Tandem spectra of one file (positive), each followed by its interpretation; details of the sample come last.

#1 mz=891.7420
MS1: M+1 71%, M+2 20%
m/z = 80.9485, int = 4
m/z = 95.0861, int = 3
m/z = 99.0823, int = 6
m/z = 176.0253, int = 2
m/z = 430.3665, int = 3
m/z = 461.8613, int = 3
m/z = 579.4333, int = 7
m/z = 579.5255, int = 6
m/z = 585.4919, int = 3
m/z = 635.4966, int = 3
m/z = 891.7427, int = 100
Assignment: The ion is C56H100NaO6+. This scan alone may not settle the call. RT 16.2 min. Energy setting: 25.

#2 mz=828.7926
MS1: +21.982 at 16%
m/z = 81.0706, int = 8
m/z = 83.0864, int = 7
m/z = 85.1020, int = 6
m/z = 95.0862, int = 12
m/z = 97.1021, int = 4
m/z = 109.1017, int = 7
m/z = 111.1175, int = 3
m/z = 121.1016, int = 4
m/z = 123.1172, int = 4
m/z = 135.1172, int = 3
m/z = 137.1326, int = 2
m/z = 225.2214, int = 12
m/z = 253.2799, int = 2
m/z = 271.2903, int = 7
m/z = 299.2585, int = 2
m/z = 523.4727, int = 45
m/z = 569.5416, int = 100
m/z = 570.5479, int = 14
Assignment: Fragments with one fitting formula: 109.1017 C8H13+, 95.0862 C7H11+, 85.1020 C6H13+, 83.0864 C6H11+, 81.0706 C6H9+. Formula: undetermined. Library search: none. RT 16.3 min. Energy setting: 25.

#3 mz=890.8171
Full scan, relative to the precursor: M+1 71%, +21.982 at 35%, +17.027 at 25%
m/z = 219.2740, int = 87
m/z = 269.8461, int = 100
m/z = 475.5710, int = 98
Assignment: Tentative composition C56H108NO6+. RT 16.3 min. Energy setting: 25.

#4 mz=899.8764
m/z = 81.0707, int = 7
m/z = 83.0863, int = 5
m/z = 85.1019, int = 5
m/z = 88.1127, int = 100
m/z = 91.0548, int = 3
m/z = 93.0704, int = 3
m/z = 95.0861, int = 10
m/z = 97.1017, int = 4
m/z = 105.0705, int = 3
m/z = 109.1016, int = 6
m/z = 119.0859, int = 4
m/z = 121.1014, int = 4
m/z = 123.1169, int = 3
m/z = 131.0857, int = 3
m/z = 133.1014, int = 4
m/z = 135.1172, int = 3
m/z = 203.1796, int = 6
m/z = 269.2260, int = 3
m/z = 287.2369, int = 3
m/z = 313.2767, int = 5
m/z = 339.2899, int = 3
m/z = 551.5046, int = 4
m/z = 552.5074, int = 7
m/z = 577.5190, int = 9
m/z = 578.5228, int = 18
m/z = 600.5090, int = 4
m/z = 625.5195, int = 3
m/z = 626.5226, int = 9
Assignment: Fragments with one fitting formula: 109.1016 C8H13+, 95.0861 C7H11+, 88.1127 C5H14N+, 85.1019 C6H13+, 83.0863 C6H11+, 81.0707 C6H9+. Formula: undetermined. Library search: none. The spectrum may be mixed. RT 16.2 min. Energy setting: 25.

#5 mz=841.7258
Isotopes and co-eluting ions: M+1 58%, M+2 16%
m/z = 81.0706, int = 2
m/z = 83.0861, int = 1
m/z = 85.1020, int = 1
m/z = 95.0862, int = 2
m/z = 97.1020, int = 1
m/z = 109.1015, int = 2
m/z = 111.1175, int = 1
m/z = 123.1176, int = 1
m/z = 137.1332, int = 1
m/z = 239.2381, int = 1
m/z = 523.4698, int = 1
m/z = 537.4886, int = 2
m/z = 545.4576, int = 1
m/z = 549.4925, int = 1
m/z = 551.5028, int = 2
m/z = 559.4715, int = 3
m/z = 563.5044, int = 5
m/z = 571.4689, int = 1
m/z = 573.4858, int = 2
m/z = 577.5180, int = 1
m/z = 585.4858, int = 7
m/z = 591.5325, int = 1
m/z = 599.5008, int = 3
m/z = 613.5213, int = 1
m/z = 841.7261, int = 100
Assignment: The ion is C52H98NaO6+. Likely class: Glycerolipids. Confidence 0.95. RT 16.4 min. Energy setting: 25.
Fragment ions: 81.0706 = C6H9+; 83.0861 = C6H11+; 85.1020 = C6H13+; 95.0862 = C7H11+; 97.1020 = C7H13+; 109.1015 = C8H13+; 111.1175 = C8H15+; 123.1176 = C9H15+; 137.1332 = C10H17+; 239.2381 = C16H31O+; 549.4925 = C35H65O4+; 551.5028 = C33H68NaO4+; 559.4715 = C34H64NaO4+; 577.5180 = C35H70NaO4+; 613.5213 = C38H70NaO4+; 841.7261 = precursor

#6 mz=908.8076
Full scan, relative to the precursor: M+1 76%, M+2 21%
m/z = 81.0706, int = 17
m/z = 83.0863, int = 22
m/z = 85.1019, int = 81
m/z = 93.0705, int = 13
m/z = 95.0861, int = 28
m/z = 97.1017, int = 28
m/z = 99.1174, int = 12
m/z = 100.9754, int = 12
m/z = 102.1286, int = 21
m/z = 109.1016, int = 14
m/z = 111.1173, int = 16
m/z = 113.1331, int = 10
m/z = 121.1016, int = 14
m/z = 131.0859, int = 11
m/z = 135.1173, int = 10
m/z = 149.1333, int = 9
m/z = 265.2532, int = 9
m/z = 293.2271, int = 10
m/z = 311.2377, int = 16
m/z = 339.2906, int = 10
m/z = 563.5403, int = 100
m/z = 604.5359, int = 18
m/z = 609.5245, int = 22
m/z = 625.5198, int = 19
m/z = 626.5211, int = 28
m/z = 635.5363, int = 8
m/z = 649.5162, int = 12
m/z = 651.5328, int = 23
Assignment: Tentative composition C59H106NO5+. Another ion of the same compound would help confirm this. Confidence 0.81. RT 16.5 min. Energy setting: 25.
Fragment ions: 81.0706 = C6H9+; 83.0863 = C6H11+; 85.1019 = C6H13+; 93.0705 = C7H9+; 95.0861 = C7H11+; 97.1017 = C7H13+; 99.1174 = C7H15+; 102.1286 = C6H16N+; 109.1016 = C8H13+; 111.1173 = C8H15+; 113.1331 = C8H17+; 121.1016 = C9H13+; 131.0859 = C10H11+; 135.1173 = C10H15+; 149.1333 = C11H17+; 265.2532 = C18H33O+; 293.2271 = C22H29+; 311.2377 = C22H31O+; 339.2906 = C21H39O3+

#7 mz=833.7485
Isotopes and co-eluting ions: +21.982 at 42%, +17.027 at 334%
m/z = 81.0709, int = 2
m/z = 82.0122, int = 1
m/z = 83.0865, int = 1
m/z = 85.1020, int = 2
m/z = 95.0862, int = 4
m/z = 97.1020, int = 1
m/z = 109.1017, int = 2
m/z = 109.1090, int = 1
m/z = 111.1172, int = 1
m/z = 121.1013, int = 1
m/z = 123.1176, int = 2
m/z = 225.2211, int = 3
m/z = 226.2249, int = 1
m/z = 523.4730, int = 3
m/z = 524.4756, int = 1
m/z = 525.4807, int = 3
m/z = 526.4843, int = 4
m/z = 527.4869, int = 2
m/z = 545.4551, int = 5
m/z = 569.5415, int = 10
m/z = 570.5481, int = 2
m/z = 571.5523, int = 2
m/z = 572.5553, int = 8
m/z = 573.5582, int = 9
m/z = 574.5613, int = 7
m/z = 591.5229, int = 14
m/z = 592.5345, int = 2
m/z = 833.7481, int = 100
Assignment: Fragments with one fitting formula: 123.1176 C9H15+, 121.1013 C9H13+, 111.1172 C8H15+, 109.1017 C8H13+, 97.1020 C7H13+, 95.0862 C7H11+, 85.1020 C6H13+, 83.0865 C6H11+, 81.0709 C6H9+. Formula: undetermined. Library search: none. RT 16.3 min. Energy setting: 25.

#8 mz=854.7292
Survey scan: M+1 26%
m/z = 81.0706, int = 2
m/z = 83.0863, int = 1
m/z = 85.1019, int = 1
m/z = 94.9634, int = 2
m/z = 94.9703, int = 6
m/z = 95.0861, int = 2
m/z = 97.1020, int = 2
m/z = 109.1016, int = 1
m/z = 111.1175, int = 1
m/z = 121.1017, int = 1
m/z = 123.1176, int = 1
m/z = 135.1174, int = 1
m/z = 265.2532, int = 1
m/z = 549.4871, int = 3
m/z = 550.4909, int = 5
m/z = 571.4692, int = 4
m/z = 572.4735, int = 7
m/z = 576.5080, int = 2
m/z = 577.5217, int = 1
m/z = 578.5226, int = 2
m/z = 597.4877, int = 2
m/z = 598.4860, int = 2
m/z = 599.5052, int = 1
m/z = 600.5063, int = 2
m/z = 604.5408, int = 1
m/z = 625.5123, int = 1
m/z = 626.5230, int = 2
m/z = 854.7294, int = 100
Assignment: The ion is C53H98NaO6+. The selected precursor is its M+1 isotope peak. RT 16.3 min. Energy setting: 25.

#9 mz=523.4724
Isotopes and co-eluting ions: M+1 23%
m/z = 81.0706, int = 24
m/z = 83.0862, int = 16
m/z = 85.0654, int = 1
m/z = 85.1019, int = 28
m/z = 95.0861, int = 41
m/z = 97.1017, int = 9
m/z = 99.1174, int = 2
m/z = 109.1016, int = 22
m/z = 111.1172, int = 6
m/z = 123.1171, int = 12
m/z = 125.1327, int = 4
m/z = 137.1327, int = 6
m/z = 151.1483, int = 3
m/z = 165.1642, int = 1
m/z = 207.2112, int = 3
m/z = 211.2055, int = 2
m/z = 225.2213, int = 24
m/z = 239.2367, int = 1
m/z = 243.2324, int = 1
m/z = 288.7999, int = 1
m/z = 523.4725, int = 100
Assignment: Tentative composition C33H63O4+. Confidence 0.66. RT 16.2 min. Energy setting: 25.
Fragment ions: 81.0706 = C6H9+; 83.0862 = C6H11+; 85.1019 = C6H13+; 95.0861 = C7H11+; 97.1017 = C7H13+; 109.1016 = C8H13+; 111.1172 = C8H15+; 123.1171 = C9H15+; 125.1327 = C9H17+; 137.1327 = C10H17+; 151.1483 = C11H19+; 207.2112 = C15H27+; 523.4725 = precursor

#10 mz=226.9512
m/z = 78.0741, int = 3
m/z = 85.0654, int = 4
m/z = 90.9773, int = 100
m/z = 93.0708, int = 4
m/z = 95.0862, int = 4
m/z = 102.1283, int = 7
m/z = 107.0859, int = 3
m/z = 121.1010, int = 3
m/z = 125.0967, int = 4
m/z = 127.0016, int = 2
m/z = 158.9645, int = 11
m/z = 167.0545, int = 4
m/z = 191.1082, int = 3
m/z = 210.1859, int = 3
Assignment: Likely salt cluster ion: C3HO4F3Na3+. Confidence 0.97. RT 16.2 min. Energy setting: 25.

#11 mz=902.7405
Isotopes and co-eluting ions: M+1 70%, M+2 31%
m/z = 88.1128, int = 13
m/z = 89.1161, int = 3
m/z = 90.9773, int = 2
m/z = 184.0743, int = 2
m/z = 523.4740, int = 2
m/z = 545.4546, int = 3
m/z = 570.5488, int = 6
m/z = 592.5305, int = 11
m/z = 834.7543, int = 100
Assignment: Likely salt cluster ion: C11H11O22Cl2Na13K+. Confidence 0.81. RT 16.3 min. Energy setting: 25.

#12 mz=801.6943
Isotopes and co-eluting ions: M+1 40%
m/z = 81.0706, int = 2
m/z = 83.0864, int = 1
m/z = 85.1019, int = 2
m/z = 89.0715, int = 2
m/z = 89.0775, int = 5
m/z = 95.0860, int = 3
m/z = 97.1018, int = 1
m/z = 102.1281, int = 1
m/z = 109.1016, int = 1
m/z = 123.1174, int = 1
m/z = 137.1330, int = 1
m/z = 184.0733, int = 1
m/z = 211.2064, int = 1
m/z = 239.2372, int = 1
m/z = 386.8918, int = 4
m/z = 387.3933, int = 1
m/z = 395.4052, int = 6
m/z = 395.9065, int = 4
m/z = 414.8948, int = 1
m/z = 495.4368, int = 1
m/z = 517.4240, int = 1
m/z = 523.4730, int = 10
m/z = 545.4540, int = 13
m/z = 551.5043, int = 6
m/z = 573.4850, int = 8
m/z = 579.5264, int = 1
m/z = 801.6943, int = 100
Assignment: The ion is C49H94NaO6+. Another ion of the same compound would help confirm this. RT 16.3 min. Energy setting: 25.

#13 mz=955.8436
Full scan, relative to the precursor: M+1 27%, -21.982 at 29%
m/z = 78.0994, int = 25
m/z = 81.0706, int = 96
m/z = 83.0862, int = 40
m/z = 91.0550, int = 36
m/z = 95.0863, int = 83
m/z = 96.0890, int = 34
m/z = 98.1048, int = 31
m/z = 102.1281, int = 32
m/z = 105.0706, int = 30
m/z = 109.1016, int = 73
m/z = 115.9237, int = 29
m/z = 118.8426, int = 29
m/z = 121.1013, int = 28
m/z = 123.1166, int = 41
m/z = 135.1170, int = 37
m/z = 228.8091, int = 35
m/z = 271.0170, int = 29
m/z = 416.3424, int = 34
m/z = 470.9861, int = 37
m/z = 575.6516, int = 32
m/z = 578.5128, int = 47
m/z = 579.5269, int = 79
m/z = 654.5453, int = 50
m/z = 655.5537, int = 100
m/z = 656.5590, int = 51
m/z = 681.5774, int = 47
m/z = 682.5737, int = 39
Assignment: The ion is C60H111N2O6+. Another ion of the same compound would help confirm this. Confidence 0.96. RT 16.5 min. Energy setting: 25.
Fragment ions: 81.0706 = C6H9+; 83.0862 = C6H11+; 91.0550 = C7H7+; 95.0863 = C7H11+; 102.1281 = C6H16N+; 105.0706 = C8H9+; 109.1016 = C8H13+; 121.1013 = C9H13+; 123.1166 = C9H15+; 135.1170 = C10H15+; 416.3424 = C26H44N2O2+•; 575.6516 = C41H83+; 579.5269 = C39H67N2O+

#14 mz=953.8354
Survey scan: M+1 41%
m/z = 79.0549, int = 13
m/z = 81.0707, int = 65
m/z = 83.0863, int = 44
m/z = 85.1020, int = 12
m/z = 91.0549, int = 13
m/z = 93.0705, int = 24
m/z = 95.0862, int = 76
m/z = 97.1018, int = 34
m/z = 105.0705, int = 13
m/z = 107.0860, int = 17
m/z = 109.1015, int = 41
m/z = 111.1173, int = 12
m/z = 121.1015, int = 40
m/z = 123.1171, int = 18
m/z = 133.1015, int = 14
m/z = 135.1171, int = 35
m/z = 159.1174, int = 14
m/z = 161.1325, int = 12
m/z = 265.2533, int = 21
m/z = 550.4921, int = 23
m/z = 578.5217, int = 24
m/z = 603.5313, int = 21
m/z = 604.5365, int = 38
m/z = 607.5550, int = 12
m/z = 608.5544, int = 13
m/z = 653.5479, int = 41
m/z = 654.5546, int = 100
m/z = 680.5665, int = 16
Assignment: The ion is C61H110NO6+. Likely class: Glycerolipids. The selected precursor is its M+1 isotope peak. Confidence 0.98. RT 16.4 min. Energy setting: 25.

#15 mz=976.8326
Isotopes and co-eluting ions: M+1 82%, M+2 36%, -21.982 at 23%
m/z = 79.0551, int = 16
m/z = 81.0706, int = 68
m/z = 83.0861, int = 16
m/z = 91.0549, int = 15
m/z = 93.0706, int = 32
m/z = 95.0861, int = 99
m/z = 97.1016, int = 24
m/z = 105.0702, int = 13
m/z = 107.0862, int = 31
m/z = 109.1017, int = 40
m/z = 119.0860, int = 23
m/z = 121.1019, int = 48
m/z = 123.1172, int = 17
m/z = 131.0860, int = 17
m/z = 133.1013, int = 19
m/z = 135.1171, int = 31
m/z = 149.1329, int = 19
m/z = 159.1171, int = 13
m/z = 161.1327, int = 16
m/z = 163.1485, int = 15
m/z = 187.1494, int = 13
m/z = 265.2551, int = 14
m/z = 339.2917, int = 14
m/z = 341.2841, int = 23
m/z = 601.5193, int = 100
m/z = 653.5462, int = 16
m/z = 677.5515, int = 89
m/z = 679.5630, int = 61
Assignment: The ion is C63H110NO6+. Likely class: Glycerolipids. Confidence 0.99. RT 16.2 min. Energy setting: 25.
Fragment ions: 79.0551 = C6H7+; 81.0706 = C6H9+; 83.0861 = C6H11+; 91.0549 = C7H7+; 93.0706 = C7H9+; 95.0861 = C7H11+; 97.1016 = C7H13+; 105.0702 = C8H9+; 107.0862 = C8H11+; 109.1017 = C8H13+; 119.0860 = C9H11+; 121.1019 = C9H13+; 123.1172 = C9H15+; 131.0860 = C10H11+; 133.1013 = C10H13+; 135.1171 = C10H15+; 149.1329 = C11H17+; 159.1171 = C12H15+; 161.1327 = C12H17+; 163.1485 = C12H19+; 187.1494 = C14H19+; 339.2917 = C21H39O3+; 677.5515 = C45H73O4+

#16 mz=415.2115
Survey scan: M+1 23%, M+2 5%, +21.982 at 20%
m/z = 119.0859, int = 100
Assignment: Tentative composition C24H31O6+. Confidence 0.69. RT 16.5 min. Energy setting: 25.
Fragment ions: 119.0859 = C9H11+
Candidates for C24H32O7 [M+H-H2O]+, with the chance of each: Schizandrin, COc1cc2c(c(OC)c1OC)-c1c(cc(OC)c(OC)c1OC)CC(C)(O)C(C)C2 (31%); something else (69%)

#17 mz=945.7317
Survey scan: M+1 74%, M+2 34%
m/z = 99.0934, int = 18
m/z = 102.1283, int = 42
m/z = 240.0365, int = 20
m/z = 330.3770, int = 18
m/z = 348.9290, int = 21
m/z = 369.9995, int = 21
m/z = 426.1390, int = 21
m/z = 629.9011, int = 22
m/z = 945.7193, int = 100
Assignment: The ion is C59H102KO6+. Another ion of the same compound would help confirm this. RT 16.2 min. Energy setting: 25.

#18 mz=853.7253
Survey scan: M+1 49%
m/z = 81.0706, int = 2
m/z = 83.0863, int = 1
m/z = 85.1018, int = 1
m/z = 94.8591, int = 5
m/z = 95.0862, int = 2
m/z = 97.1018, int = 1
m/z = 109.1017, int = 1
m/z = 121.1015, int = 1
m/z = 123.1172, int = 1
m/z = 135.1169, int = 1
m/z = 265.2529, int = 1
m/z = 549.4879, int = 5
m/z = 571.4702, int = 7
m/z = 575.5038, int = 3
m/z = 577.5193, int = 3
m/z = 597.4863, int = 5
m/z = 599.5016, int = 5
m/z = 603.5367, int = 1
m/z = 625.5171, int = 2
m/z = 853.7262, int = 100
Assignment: The ion is C53H98NaO6+. Likely class: Glycerolipids. Confidence 0.96. RT 16.3 min. Energy setting: 25.
Fragment ions: 81.0706 = C6H9+; 83.0863 = C6H11+; 85.1018 = C6H13+; 95.0862 = C7H11+; 97.1018 = C7H13+; 109.1017 = C8H13+; 121.1015 = C9H13+; 123.1172 = C9H15+; 135.1169 = C10H15+; 549.4879 = C33H66NaO4+; 575.5038 = C35H68NaO4+; 577.5193 = C35H70NaO4+; 597.4863 = C37H66NaO4+; 853.7262 = precursor

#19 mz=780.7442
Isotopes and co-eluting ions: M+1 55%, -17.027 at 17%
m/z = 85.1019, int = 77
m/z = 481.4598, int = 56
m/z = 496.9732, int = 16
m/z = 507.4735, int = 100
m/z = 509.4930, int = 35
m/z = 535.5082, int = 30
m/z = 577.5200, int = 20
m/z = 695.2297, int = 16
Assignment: The ion is C49H98NO5+. RT 16.5 min. Energy setting: 25.

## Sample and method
Species: Homo sapiens
Acquired on: Thermo Q Exactive Orbitrap
This injection: method: positive ion mode; medium: DMEM with 10% fetal bovine serum; extract: methanol-chloroform lipid extraction; material: renal cancer cells; genotype: STBD1 knockdown (shSTBD1); strain: RCC4
Study: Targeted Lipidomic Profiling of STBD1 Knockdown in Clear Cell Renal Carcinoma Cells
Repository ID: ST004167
